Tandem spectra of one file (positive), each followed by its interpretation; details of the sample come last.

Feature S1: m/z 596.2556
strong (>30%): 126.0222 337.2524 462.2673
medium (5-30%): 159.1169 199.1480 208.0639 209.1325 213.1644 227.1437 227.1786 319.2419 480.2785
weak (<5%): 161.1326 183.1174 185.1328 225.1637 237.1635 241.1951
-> Composition C26H46NO10S2+; not identified further. Likely class: Steroids and steroid derivatives. tR 5.1 min.
Peaks: 337.2524 C24H33O+; 319.2419 C24H31+; 241.1951 C18H25+; 237.1635 C18H21+; 227.1437 C16H19O+; 213.1644 C16H21+; 209.1325 C16H17+; 208.0639 C7H14NO4S+; 199.1480 C15H19+; 185.1328 C14H17+; 159.1169 C12H15+; 126.0222 C2H8NO3S+

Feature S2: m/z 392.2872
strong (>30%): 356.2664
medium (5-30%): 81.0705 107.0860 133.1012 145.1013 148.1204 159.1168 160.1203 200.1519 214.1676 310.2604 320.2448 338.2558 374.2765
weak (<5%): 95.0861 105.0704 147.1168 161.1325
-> Composition C24H39O4+; not identified further. What was isolated is the M+1 isotope of that ion. tR 5.1 min.

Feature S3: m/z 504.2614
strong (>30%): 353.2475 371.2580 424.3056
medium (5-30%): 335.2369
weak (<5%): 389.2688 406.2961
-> Best ion formula, uncertain: C24H42NO8S+. tR 5.2 min.

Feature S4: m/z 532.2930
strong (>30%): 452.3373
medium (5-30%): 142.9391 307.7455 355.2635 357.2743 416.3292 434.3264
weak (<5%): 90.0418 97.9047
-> Neutral losses: SO3 to 452.3373. Formula candidates: C26H46NO8S+, score 0.17. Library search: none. tR 5.2 min.

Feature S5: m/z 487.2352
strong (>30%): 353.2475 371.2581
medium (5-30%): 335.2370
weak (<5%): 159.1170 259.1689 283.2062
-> Best ion formula, uncertain: C24H39O8S+. tR 5.2 min.

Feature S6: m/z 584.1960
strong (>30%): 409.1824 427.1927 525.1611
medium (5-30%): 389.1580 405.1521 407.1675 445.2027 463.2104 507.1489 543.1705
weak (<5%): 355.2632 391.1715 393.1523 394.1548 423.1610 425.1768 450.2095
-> No confident formula. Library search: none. tR 5.2 min.

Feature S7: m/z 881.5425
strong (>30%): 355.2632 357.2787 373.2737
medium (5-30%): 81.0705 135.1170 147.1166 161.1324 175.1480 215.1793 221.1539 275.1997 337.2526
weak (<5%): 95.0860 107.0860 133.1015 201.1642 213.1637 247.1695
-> By mass alone: 161.1324 C12H17+, 147.1166 C11H15+, 135.1170 C10H15+, 81.0705 C6H9+. No confident formula. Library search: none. tR 5.3 min.

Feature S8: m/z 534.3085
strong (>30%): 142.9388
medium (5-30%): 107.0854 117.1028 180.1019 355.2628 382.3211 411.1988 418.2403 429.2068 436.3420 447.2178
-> By mass alone: 117.1028 C5H13N2O+, 107.0854 C8H11+. No confident formula. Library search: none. tR 5.3 min.

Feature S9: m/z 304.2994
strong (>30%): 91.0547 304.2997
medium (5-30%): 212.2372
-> Benzododecinium, CCCCCCCCCCCC[N+](C)(C)Cc1ccccc1 or a close isomer (C21H38N, [M]+). Likely class: Benzene and substituted derivatives. tR 5.4 min.
Peaks: 304.2997 C21H38N+ (precursor); 212.2372 C14H30N+; 91.0547 C7H7+
Chance of each structure for C21H38N [M]+: Benzododecinium, CCCCCCCCCCCC[N+](C)(C)Cc1ccccc1: 0.97; none of these: 0.03

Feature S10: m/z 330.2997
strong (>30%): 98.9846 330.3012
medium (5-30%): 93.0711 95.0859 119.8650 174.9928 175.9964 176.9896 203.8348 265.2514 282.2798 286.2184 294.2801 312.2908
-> Composition C19H40NO3+; not identified further. A better scan would help confirm this. Much of the strong signal is not assigned to this ion. tR 5.4 min.

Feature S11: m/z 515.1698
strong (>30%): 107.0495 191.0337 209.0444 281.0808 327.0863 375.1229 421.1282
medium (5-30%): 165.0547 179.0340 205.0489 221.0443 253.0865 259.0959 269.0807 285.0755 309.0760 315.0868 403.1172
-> Ion C30H27O8+, likely [M+H]+ of C30H26O8; structure open. tR 5.4 min.
Peaks: 421.1282 C24H21O7+; 403.1172 C24H19O6+; 375.1229 C23H19O5+; 327.0863 C18H15O6+; 315.0868 C17H15O6+; 309.0760 C18H13O5+; 285.0755 C16H13O5+; 281.0808 C17H13O4+; 269.0807 C16H13O4+; 259.0959 C15H15O4+; 253.0865 C16H13O3+; 221.0443 C11H9O5+; 209.0444 C10H9O5+; 205.0489 C11H9O4+; 191.0337 C10H7O4+; 179.0340 C9H7O4+; 165.0547 C9H9O3+; 107.0495 C7H7O+

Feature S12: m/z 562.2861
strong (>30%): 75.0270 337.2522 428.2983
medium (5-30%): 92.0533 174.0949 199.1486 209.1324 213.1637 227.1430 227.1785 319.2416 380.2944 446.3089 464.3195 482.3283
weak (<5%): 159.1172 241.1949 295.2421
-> Ion C27H48NO7S2+, likely [M+H]+ of C27H47NO7S2; structure open. tR 5.4 min.
Peaks: 464.3195 C27H46NO3S+; 380.2944 C26H38NO+; 337.2522 C24H33O+; 319.2416 C24H31+; 227.1430 C16H19O+; 213.1637 C16H21+; 209.1324 C16H17+; 199.1486 C15H19+; 174.0949 C8H16NOS+; 92.0533 C3H10NS+; 75.0270 C3H7S+
Chance of each structure for C27H47NO7S2 [M+H]+: CSCCNC(=O)CCC(C)C1CCC2C3C(O)CC4CC(OS(=O)(=O)O)CCC4(C)C3CC(O)C12C (in silico): 0.15; CSCCNC(=O)CCC(C)C1CCC2C3C(OS(=O)(=O)O)CC4CC(O)CCC4(C)C3CC(O)C12C (in silico): 0.04; none of these: 0.81

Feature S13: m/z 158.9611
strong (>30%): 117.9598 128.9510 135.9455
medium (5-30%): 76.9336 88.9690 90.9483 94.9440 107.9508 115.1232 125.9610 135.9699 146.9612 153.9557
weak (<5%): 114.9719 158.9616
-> Reads as inorganic or metal-containing ion. tR 5.5 min.

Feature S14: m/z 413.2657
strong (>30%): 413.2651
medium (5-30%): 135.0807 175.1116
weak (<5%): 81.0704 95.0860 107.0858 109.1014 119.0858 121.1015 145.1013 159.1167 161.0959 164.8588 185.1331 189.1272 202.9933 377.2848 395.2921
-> Tentatively 3a,7k-chenodeoxy-cholic-acid, CC(CCC(=O)O)C1CCC2C3C(=O)CC4CC(O)CCC4(C)C3CCC12C or a related isomer (C24H38O4, [M+Na]+). Likely class: Steroids and steroid derivatives. tR 5.5 min.
Peaks: 413.2651 C24H38NaO4+ (precursor); 189.1272 C13H17O+; 185.1331 C14H17+; 175.1116 C12H15O+; 161.0959 C11H13O+; 159.1167 C12H15+; 145.1013 C11H13+; 135.0807 C9H11O+; 121.1015 C9H13+; 119.0858 C9H11+; 109.1014 C8H13+; 107.0858 C8H11+; 95.0860 C7H11+; 81.0704 C6H9+
Chance of each structure for C24H38O4 [M+Na]+: Apocholic acid, CC(CCC(=O)O)C1CCC2=C3CCC4CC(O)CCC4(C)C3CC(O)C21C: 0.30; 3a,7k-chenodeoxy-cholic-acid, CC(CCC(=O)O)C1CCC2C3C(=O)CC4CC(O)CCC4(C)C3CCC12C: 0.20; CC(CCC(=O)O)C1CCC2C3CC(=O)C4CC(O)CCC4(C)C3CCC12C: 0.10; none of these: 0.40

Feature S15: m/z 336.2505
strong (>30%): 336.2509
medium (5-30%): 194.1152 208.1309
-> Ion C18H35NNaO3+, likely [M+Na]+ of C18H35NO3; structure open. Likely class: Carboxylic acids and derivatives. A better scan would help confirm this. tR 5.5 min.
Peaks: 336.2509 C18H35NNaO3+ (precursor); 208.1309 C10H19NNaO2+; 194.1152 C9H17NNaO2+
Chance of each structure for C18H35NO3 [M+Na]+: N-palmitoylglycine, CCCCCCCCCCCCCCCC(=O)NCC(=O)O: 0.17; 9-(nonanoylamino)nonanoic Acid, CCCCCCCCC(=O)NCCCCCCCCC(=O)O: 0.03; none of these: 0.80

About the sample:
Source: Mus musculus
Acquired on: Q Exactive
Preparation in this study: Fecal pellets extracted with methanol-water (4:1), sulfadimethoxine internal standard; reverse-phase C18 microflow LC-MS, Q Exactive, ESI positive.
Material: feces
Time: day 54
Method: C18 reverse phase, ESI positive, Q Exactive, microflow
Treatment: iron-deficient diet
Health: healthy
Extract: methanol-water (4:1)
Dataset: 09182020 Mouse diet study microflow
